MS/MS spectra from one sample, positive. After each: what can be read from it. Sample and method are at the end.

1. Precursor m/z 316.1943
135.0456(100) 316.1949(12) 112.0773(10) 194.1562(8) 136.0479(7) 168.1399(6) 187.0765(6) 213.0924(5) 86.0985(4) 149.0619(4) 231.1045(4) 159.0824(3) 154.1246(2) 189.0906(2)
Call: Tentatively piperettine, O=C(CCCCC=Cc1ccc2c(c1)OCO2)N1CCCCC1 (C19H25NO3, [M+H]+). Class: Benzodioxoles. This scan alone may not settle the call. (p = 0.64). Retention 400 s.
Annotated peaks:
  m/z 112.0773 C6H10NO+
  m/z 135.0456 C8H7O2+
  m/z 149.0619 C9H9O2+
  m/z 168.1399 C10H18NO+
  m/z 187.0765 C12H11O2+
  m/z 194.1562 C12H20NO+
  m/z 213.0924 C14H13O2+
  m/z 316.1949 C19H26NO3+ precursor
Chance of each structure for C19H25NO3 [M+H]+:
  piperettine, O=C(CCCCC=Cc1ccc2c(c1)OCO2)N1CCCCC1 (64%)
  none of these (36%)

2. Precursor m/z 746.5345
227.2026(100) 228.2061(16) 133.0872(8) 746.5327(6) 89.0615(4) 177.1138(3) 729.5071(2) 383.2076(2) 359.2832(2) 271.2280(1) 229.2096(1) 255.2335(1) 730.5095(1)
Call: Likely CCCCCCCCCCCC(=O)OCCOCCOCCOCCOCCOCCOCCOCCOCCOCCOCCOCCO or a close isomer (C36H72O14, [M+NH4]+). Class: Fatty Acyls. (p = 0.72). Retention 448 s.
Annotated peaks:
  m/z 89.0615 C4H9O2+
  m/z 227.2026 C14H27O2+
  m/z 746.5327 C36H76NO14+ precursor
Chance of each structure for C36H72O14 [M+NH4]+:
  CCCCCCCCCCCC(=O)OCCOCCOCCOCCOCCOCCOCCOCCOCCOCCOCCOCCO (72%)
  none of these (28%)

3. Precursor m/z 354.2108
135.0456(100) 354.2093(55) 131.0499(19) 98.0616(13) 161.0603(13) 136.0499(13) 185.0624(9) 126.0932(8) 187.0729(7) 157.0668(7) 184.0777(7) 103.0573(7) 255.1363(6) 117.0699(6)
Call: Ion formula probably C22H28NO3+. Class: Benzodioxoles. This scan alone may not settle the call. (p = 0.90). Retention 437 s.
Annotated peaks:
  m/z 98.0616 C5H8NO+
  m/z 117.0699 C9H9+
  m/z 126.0932 C7H12NO+
  m/z 131.0499 C9H7O+
  m/z 135.0456 C8H7O2+
  m/z 157.0668 C11H9O+
  m/z 161.0603 C10H9O2+
  m/z 184.0777 C12H10NO+
  m/z 354.2093 C22H28NO3+ precursor

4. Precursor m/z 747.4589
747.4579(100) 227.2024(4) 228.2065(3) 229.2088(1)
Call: Ion C36H68NaO14+, likely [M+Na]+ of C36H68O14; structure open. This ion alone may not settle the call. (p = 0.78). Retention 444 s.
Annotated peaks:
  m/z 227.2024 C14H27O2+
  m/z 747.4579 C36H68NaO14+ precursor

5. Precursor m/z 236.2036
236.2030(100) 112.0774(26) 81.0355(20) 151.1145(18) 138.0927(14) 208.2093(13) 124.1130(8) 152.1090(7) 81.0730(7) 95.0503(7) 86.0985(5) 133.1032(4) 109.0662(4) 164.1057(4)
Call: Probably FA 10:2 amide of piperidine, C15H25NO, as [M+H]+. Retention 426 s.

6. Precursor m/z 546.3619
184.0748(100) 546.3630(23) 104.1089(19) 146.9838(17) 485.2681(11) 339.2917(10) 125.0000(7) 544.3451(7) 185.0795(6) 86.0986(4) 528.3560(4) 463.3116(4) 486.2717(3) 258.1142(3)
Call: Probably LPC 20:3, C28H52NO7P, as [M+H]+. (p = 0.72). Retention 424 s.
Annotated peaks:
  m/z 104.1089 C5H14NO+
  m/z 125.0000 C2H6O4P+
  m/z 146.9838 C4H4O4P+
  m/z 339.2917 C21H39O3+
  m/z 546.3630 C28H53NO7P+ precursor

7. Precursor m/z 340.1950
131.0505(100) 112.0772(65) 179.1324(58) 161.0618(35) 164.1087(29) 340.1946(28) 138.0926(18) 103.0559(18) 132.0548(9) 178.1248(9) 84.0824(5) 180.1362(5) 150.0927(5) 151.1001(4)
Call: Composition C21H26NO3+; not identified further. Class: Benzodioxoles. This scan alone may not settle the call. (p = 0.92). Retention 422 s.
Annotated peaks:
  m/z 84.0824 C5H10N+
  m/z 103.0559 C8H7+
  m/z 112.0772 C6H10NO+
  m/z 131.0505 C9H7O+
  m/z 138.0926 C8H12NO+
  m/z 150.0927 C9H12NO+
  m/z 161.0618 C10H9O2+
  m/z 164.1087 C10H14NO+
  m/z 178.1248 C11H16NO+
  m/z 340.1946 C21H26NO3+ precursor

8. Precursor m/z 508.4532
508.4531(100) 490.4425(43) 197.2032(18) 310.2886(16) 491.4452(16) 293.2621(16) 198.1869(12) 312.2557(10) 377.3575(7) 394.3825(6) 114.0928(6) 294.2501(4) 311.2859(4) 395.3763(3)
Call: Ion formula probably C30H58N3O3+. (p = 0.57). Retention 393 s.
Annotated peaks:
  m/z 114.0928 C6H12NO+
  m/z 197.2032 C12H25N2+
  m/z 198.1869 C12H24NO+
  m/z 293.2621 C18H33N2O+
  m/z 310.2886 C18H36N3O+
  m/z 312.2557 C18H34NO3+
  m/z 377.3575 C24H45N2O+
  m/z 394.3825 C24H48N3O+
  m/z 490.4425 C30H56N3O2+ loss of H2O
  m/z 508.4531 C30H58N3O3+ precursor

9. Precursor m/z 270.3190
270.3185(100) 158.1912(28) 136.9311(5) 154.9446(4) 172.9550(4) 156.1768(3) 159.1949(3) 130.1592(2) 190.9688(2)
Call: [M]+ of C18H40N, probably Dimethyldioctylammonium, CCCCCCCC[N+](C)(C)CCCCCCCC. Class: Organonitrogen compounds. This scan alone may not settle the call. (p = 0.74). Retention 403 s.
Annotated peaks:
  m/z 130.1592 C8H20N+
  m/z 156.1768 C10H22N+
  m/z 158.1912 C10H24N+
  m/z 270.3185 C18H40N+ precursor
Chance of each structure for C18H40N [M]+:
  Dimethyldioctylammonium, CCCCCCCC[N+](C)(C)CCCCCCCC (74%)
  none of these (26%)

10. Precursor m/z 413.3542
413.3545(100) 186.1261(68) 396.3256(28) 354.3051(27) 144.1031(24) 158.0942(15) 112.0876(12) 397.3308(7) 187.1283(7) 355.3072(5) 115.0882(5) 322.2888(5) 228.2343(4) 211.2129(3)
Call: Tentatively CCCCCCCCCCCCCC(=O)NC(CCCN=C(N)N)C(=O)OCC or a related isomer (C22H44N4O3, [M+H]+). Class: Carboxylic acids and derivatives. (p = 0.64). Retention 409 s.
Annotated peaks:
  m/z 112.0876 C5H10N3+
  m/z 115.0882 C5H11N2O+
  m/z 144.1031 C7H14NO2+
  m/z 228.2343 C14H30NO+
  m/z 322.2888 C19H36N3O+ loss of C3H9NO2
  m/z 354.3051 C21H40NO3+ loss of CH5N3
  m/z 396.3256 C22H42N3O3+ loss of NH3
  m/z 413.3545 C22H45N4O3+ precursor
Chance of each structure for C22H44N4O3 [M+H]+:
  CCCCCCCCCCCCCC(=O)NC(CCCN=C(N)N)C(=O)OCC (64%)
  none of these (36%)

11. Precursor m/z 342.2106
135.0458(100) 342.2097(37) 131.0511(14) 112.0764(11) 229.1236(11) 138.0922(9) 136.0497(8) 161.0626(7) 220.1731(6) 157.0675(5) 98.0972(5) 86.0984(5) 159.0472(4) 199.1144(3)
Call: Ion formula probably C21H28NO3+. Class: Benzodioxoles. This scan alone may not settle the call. (p = 0.89). Retention 432 s.
Annotated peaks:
  m/z 98.0972 C6H12N+
  m/z 112.0764 C6H10NO+
  m/z 131.0511 C9H7O+
  m/z 135.0458 C8H7O2+
  m/z 138.0922 C8H12NO+
  m/z 229.1236 C15H17O2+
  m/z 342.2097 C21H28NO3+ precursor

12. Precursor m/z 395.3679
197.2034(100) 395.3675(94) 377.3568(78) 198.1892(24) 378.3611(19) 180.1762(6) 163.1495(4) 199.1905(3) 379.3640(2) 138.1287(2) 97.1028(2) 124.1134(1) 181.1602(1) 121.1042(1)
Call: Ion formula probably C24H47N2O2+. (p = 0.78). Retention 399 s.
Annotated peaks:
  m/z 163.1495 C12H19+
  m/z 180.1762 C12H22N+
  m/z 197.2034 C12H25N2+
  m/z 377.3568 C24H45N2O+ loss of H2O
  m/z 395.3675 C24H47N2O2+ precursor
Chance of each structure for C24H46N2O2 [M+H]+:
  1,14-diazacyclohexacosane-2,15-dione, O=C1CCCCCCCCCCCNC(=O)CCCCCCCCCCCN1 (35%)
  none of these (65%)

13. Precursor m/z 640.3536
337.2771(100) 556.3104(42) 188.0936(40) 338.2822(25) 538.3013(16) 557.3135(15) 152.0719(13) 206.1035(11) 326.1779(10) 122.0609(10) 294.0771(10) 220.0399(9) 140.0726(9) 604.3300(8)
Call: Ion C29H55NO12P+, likely [M+H]+ of C29H54NO12P; structure open. Class: Glycerophospholipids. This scan alone may not settle the call. (p = 0.84). Retention 398 s.
Annotated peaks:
  m/z 122.0609 C7H8NO+
  m/z 140.0726 C7H10NO2+
  m/z 152.0719 C8H10NO2+
  m/z 188.0936 C8H14NO4+
  m/z 206.1035 C8H16NO5+
  m/z 326.1779 C20H24NO3+
  m/z 337.2771 C21H37O3+
  m/z 604.3300 C29H51NO10P+ loss of 2 H2O
Chance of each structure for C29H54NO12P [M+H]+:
  CCCCCC=CCC=CCCCCCCCC(=O)OCC(O)COP(=O)(O)OCCNCC1(O)OCC(O)C(O)C1O (36%)
  CCCCCC=CCC=CCCCCCCCC(=O)OC(CO)COP(=O)(O)OCCNCC1(O)OCC(O)C(O)C1O (22%)
  Hexosyl LPE 18:2, CCCCCC=CCC=CCCCCCCCC(=O)OC(CO)COP(=O)(O)OCCNC1OC(CO)C(O)C(O)C1O (5%)
  none of these (37%)

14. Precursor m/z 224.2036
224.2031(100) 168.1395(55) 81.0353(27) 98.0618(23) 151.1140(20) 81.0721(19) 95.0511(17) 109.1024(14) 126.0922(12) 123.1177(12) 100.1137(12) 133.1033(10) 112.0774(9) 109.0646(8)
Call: Probably FA 10:2 amide of isobutylamine, C14H25NO, as [M+H]+. (p = 0.76). Retention 409 s.
Annotated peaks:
  m/z 81.0353 C5H5O+
  m/z 95.0511 C6H7O+
  m/z 98.0618 C5H8NO+
  m/z 100.1137 C6H14N+
  m/z 109.0646 C7H9O+
  m/z 109.1024 C8H13+
  m/z 112.0774 C6H10NO+
  m/z 123.1177 C9H15+
  m/z 126.0922 C7H12NO+ loss of C7H14
  m/z 168.1395 C10H18NO+ loss of C4H8
  m/z 224.2031 C14H26NO+ precursor

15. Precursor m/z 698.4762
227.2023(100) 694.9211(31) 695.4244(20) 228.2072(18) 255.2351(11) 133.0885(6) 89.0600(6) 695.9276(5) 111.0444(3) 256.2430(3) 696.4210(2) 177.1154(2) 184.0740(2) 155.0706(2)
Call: Ion C34H68NO13+, likely [M+NH4]+ of C34H64O13; structure open. (p = 0.89). Retention 446 s.
Annotated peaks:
  m/z 89.0600 C4H9O2+
  m/z 227.2023 C14H27O2+
  m/z 255.2351 C16H31O2+
Chance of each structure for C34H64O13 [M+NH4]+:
  CCCCCCCCCCCC(=O)OCCOCCOCCOCCOCCOCCOCCOCCOC(=O)CCCCC(=O)O (10%)
  none of these (90%)

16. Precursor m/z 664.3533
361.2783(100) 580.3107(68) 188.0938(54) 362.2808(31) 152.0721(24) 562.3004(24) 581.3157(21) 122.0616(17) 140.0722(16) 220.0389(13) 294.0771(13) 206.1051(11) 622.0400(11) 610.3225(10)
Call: Ion C31H55NO12P+, likely [M+H]+ of C31H54NO12P; structure open. (p = 0.81). Retention 400 s.
Annotated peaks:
  m/z 122.0616 C7H8NO+
  m/z 140.0722 C7H10NO2+
  m/z 152.0721 C8H10NO2+
  m/z 188.0938 C8H14NO4+
  m/z 206.1051 C8H16NO5+
Chance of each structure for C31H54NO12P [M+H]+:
  CCCCCC=CCC=CCC=CCC=CCCCC(=O)OC(CO)COP(=O)(O)OCCNCC1(O)OCC(O)C(O)C1O (in silico) (13%)
  CCCCCC=CCC=CCC=CCC=CCCCC(=O)OCC(O)COP(=O)(O)OCCNCC1(O)OCC(O)C(O)C1O (in silico) (6%)
  none of these (81%)

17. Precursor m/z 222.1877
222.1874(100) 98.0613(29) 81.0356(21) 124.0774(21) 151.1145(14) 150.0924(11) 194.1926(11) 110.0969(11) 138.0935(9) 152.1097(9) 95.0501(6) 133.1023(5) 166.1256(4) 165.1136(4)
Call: Tentatively the lipid FA 10:2 amide of pyrrolidine (C14H23NO, [M+H]+). This scan alone may not settle the call. (p = 0.65). Retention 396 s.
Annotated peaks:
  m/z 95.0501 C6H7O+
  m/z 98.0613 C5H8NO+
  m/z 110.0969 C7H12N+
  m/z 124.0774 C7H10NO+ loss of C7H14
  m/z 138.0935 C8H12NO+ loss of C6H12
  m/z 150.0924 C9H12NO+ loss of C5H12
  m/z 194.1926 C13H24N+ loss of CO
  m/z 222.1874 C14H24NO+ precursor

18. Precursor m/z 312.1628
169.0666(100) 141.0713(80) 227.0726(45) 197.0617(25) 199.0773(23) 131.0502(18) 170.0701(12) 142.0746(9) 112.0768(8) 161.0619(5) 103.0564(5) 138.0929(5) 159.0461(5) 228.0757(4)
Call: Ion formula probably C16H26NO3S+. (p = 0.63). Retention 396 s.
Annotated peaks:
  m/z 112.0768 C6H10NO+
  m/z 131.0502 C9H7O+
  m/z 138.0929 C8H12NO+
  m/z 141.0713 C11H9+
  m/z 159.0461 C10H7O2+
  m/z 161.0619 C10H9O2+
  m/z 169.0666 C12H9O+
  m/z 227.0726 C11H15O3S+ loss of C5H11N

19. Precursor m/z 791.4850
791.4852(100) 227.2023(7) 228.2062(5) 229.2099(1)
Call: Ion C38H72NaO15+, likely [M+Na]+ of C38H72O15; structure open. This ion alone may not settle the call. (p = 0.73). Retention 444 s.
Annotated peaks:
  m/z 227.2023 C14H27O2+
  m/z 791.4852 C38H72NaO15+ precursor

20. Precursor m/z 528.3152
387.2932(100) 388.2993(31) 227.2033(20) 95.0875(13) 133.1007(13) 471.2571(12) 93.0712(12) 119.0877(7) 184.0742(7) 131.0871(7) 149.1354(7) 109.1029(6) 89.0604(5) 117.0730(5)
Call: Ion formula probably C27H47NO7P+. This scan alone may not settle the call. (p = 0.70). Retention 412 s.
Annotated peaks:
  m/z 93.0712 C7H9+
  m/z 95.0875 C7H11+
  m/z 109.1029 C8H13+
  m/z 131.0871 C10H11+
  m/z 184.0742 C5H15NO4P+
  m/z 227.2033 C14H27O2+
  m/z 387.2932 C25H39O3+

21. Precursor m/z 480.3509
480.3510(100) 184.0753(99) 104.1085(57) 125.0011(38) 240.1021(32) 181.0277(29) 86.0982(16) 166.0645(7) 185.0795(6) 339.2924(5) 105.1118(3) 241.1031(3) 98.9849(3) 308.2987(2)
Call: Ion C24H51NO6P+, likely [M+H]+ of C24H50NO6P; structure open. Class: Glycerophospholipids. (p = 0.99). Retention 433 s.
Annotated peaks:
  m/z 86.0982 C5H12N+
  m/z 104.1085 C5H14NO+
  m/z 125.0011 C2H6O4P+
  m/z 339.2924 C21H39O3+
  m/z 480.3510 C24H51NO6P+ precursor

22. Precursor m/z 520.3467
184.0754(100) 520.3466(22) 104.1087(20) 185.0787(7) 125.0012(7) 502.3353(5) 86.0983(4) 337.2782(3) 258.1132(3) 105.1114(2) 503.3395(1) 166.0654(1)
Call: Ion C26H51NO7P+, likely [M+H]+ of C26H50NO7P; structure open. Class: Glycerophospholipids. (p = 0.98). Retention 409 s.
Annotated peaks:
  m/z 104.1087 C5H14NO+
  m/z 125.0012 C2H6O4P+
  m/z 502.3353 C26H49NO6P+ loss of H2O
  m/z 520.3466 C26H51NO7P+ precursor

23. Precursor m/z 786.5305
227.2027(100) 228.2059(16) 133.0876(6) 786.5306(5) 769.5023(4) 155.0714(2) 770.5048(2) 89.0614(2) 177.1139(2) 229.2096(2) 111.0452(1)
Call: Ion C38H76NO15+, likely [M+NH4]+ of C38H72O15; structure open. (p = 0.79). Retention 444 s.
Annotated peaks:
  m/z 227.2027 C14H27O2+
  m/z 769.5023 C38H73O15+ loss of NH3
  m/z 786.5306 C38H76NO15+ precursor

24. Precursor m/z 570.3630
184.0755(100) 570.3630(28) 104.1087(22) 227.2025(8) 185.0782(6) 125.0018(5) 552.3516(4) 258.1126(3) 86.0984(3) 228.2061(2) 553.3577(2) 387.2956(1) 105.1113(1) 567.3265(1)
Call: Probably LPC 22:5, C30H52NO7P, as [M+H]+. (p = 0.89). Retention 419 s.
Annotated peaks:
  m/z 104.1087 C5H14NO+
  m/z 125.0018 C2H6O4P+
  m/z 227.2025 C14H27O2+
  m/z 552.3516 C30H51NO6P+ loss of H2O
  m/z 570.3630 C30H53NO7P+ precursor

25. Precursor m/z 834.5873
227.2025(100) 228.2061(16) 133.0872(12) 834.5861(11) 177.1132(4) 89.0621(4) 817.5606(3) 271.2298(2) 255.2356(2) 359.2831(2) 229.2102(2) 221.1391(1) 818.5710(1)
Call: Likely CCCCCCCCCCCC(=O)OCCOCCOCCOCCOCCOCCOCCOCCOCCOCCOCCOCCOCCOCCO or a close isomer (C40H80O16, [M+NH4]+). Class: Fatty Acyls. (p = 0.76). Retention 448 s.
Annotated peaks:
  m/z 177.1132 C8H17O4+
  m/z 227.2025 C14H27O2+
  m/z 834.5861 C40H84NO16+ precursor
Chance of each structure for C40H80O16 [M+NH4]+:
  CCCCCCCCCCCC(=O)OCCOCCOCCOCCOCCOCCOCCOCCOCCOCCOCCOCCOCCOCCO (76%)
  none of these (24%)

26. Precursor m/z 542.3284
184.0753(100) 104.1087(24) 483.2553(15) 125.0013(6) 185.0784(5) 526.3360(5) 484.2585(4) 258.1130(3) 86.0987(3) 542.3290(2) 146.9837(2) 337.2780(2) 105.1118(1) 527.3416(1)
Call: Ion formula probably C26H50NNaO7P+. Class: Glycerophospholipids. (p = 0.87). Retention 410 s.
Annotated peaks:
  m/z 104.1087 C5H14NO+
  m/z 542.3290 C26H50NNaO7P+ precursor

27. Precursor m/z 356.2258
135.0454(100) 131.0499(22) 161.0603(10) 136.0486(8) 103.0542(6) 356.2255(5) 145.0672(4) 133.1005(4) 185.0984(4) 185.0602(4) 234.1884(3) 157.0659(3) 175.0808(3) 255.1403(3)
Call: Ion formula probably C19H34NO3S+. (p = 0.65). Retention 447 s.
Annotated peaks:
  m/z 103.0542 C8H7+
  m/z 131.0499 C9H7O+
  m/z 135.0454 C8H7O2+
  m/z 145.0672 C7H13OS+
  m/z 161.0603 C10H9O2+
  m/z 356.2255 C19H34NO3S+ precursor

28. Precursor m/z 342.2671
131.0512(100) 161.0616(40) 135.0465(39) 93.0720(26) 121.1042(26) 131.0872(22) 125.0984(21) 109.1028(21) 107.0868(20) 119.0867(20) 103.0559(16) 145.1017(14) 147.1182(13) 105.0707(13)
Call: By mass alone: 119.0867 C9H11+, 109.1028 C8H13+, 107.0868 C8H11+, 105.0707 C8H9+. No confident formula. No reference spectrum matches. Retention 428 s.

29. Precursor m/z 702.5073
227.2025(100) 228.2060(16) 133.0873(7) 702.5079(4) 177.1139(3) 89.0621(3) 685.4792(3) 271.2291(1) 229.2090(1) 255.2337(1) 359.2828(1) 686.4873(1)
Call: Likely CCCCCCCCCCCC(=O)OCCOCCOCCOCCOCCOCCOCCOCCOCCOCCOCCO or a close isomer (C34H68O13, [M+NH4]+). Class: Fatty Acyls. (p = 0.76). Retention 448 s.
Annotated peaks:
  m/z 227.2025 C14H27O2+
  m/z 702.5079 C34H72NO13+ precursor
Chance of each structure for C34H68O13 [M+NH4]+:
  CCCCCCCCCCCC(=O)OCCOCCOCCOCCOCCOCCOCCOCCOCCOCCOCCO (76%)
  none of these (24%)

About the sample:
Source given for the study: food metagenome
Acquired on: maXis
Preparation in this study: Standard ethanol extraction; C18 reversed-phase UHPLC; Bruker maXis Impact Q-TOF, positive polarity data-dependent MS/MS.
Extract: ethanol
Method: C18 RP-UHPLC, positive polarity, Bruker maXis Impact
Study: GFOP - Food - Plate5 meat
